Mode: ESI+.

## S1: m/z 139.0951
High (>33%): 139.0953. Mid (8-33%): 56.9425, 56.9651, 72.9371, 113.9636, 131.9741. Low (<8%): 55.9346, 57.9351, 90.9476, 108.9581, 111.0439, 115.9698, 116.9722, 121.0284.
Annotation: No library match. No formula scored well. Retention 8.3 min.

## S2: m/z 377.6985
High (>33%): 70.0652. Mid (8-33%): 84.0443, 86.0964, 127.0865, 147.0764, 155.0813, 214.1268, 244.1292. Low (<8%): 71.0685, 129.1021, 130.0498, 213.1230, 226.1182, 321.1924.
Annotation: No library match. No formula scored well. Small ions: 155.0813 C7H11N2O2+, 147.0764 C5H11N2O3+, 130.0498 C5H8NO3+, 129.1021 C6H13N2O+, 127.0865 C6H11N2O+, 86.0964 C5H12N+, 84.0443 C4H6NO+, 70.0652 C4H8N+. Retention 8.0 min.

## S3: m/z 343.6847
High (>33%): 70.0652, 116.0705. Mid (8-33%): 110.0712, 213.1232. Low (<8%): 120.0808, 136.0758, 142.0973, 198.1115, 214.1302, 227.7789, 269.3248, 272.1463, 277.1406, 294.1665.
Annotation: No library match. No formula scored well. Small ions: 120.0808 C8H10N+, 116.0705 C5H10NO2+, 110.0712 C5H8N3+, 70.0652 C4H8N+. Retention 8.0 min.

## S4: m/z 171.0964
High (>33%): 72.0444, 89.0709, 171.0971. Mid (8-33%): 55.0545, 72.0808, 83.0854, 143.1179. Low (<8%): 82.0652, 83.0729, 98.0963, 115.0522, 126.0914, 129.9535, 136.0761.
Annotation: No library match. No formula scored well. Small ions: 98.0963 C6H12N+, 83.0854 C6H11+, 72.0808 C4H10N+, 55.0545 C4H7+. Retention 8.1 min.

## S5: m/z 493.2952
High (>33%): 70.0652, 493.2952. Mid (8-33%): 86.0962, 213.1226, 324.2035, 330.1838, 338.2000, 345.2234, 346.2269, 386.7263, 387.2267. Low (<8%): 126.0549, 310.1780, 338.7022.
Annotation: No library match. No formula scored well. Small ions: 126.0549 C6H8NO2+, 86.0962 C5H12N+, 70.0652 C4H8N+. Retention 8.4 min.

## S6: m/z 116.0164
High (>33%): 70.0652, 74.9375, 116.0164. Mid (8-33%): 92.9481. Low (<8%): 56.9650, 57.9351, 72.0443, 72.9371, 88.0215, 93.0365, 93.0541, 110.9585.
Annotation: Reads as inorganic or metal-containing ion. Confidence 0.80. Retention 8.7 min.

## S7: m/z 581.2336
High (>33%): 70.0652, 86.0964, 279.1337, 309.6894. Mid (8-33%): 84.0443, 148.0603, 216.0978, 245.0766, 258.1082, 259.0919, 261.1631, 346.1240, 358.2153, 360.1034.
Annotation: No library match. No formula scored well. Small ions: 148.0603 C5H10NO4+, 86.0964 C5H12N+, 84.0443 C4H6NO+, 70.0652 C4H8N+. Retention 9.0 min.

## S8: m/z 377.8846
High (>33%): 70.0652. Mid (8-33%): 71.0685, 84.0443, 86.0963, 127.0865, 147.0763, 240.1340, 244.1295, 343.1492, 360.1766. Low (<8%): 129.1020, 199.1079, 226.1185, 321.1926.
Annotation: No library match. No formula scored well. Small ions: 147.0763 C5H11N2O3+, 129.1020 C6H13N2O+, 127.0865 C6H11N2O+, 86.0963 C5H12N+, 84.0443 C4H6NO+, 70.0652 C4H8N+. Retention 8.0 min.

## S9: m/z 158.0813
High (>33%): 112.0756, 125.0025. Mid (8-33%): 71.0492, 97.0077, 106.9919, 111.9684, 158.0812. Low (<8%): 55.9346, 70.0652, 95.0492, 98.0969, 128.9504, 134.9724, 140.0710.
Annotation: Likely formula C7H11NO3 ([M+H]+, ion C7H12NO3+). Retention 8.4 min.

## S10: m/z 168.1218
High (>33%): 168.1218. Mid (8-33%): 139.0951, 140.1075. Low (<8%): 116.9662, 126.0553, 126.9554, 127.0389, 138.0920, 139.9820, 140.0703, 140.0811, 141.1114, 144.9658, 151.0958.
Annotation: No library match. No formula scored well. Retention 8.3 min.

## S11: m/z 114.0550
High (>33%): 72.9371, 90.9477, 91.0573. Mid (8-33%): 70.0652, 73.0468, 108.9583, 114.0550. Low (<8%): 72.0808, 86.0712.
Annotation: Best ion formula, uncertain: C5H8NO2+. Possibly formed in the source. Some main peaks are unassigned, so the spectrum may be mixed. Retention 8.8 min.

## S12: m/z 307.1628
High (>33%): 86.0964 [C5H12N+]. Mid (8-33%): 70.0650 [C4H8N+], 72.0809 [C4H10N+], 167.0812 [C8H11N2O2+ loss of C6H13NaO2]. Low (<8%): 65.8996, 85.0384, 131.9879, 185.0917 [C8H13N2O3+ loss of C6H11NaO].
Annotation: Best ion formula, uncertain: C14H24N2NaO4+. This ion alone may not settle the call. Confidence 0.73. Retention 8.6 min.

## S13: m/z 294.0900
High (>33%): 101.0168 [C3H5N2S+ loss of C10H11NO3], 294.0904 [precursor]. Mid (8-33%): 248.0850 [C12H14N3OS+ loss of CH2O2]. Low (<8%): 120.0808 [C8H10N+ loss of C5H6N2O3S].
Annotation: Likely formula C13H15N3O3S ([M+H]+, ion C13H16N3O3S+). Confidence 0.76. Retention 8.7 min.
Candidates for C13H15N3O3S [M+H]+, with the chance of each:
NC1=NC(C(=O)NC(Cc2ccccc2)C(=O)O)CS1 (in silico) 21%
none of these 79%

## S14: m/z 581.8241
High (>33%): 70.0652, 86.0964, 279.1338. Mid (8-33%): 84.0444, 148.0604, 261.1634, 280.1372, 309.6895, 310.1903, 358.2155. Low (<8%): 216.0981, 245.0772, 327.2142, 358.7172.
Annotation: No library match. No formula scored well. Small ions: 148.0604 C5H10NO4+, 86.0964 C5H12N+, 84.0444 C4H6NO+, 70.0652 C4H8N+. Retention 9.0 min.

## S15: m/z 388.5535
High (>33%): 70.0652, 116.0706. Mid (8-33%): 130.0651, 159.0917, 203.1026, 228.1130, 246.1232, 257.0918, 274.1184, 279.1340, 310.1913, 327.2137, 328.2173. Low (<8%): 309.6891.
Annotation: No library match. No formula scored well. Small ions: 159.0917 C10H11N2+, 130.0651 C9H8N+, 116.0706 C5H10NO2+, 70.0652 C4H8N+. Retention 8.9 min.

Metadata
Organism or sample type: Homo sapiens
Preparation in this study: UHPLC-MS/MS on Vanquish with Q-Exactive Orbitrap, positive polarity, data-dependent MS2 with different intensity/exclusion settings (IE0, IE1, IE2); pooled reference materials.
Sample metadata: material: saliva; method: LC-MS/MS positive, data-dependent MS2 setting IE1
Data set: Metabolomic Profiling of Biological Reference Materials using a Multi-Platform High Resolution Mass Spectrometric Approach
Tags: Metabolomics, Biofluid
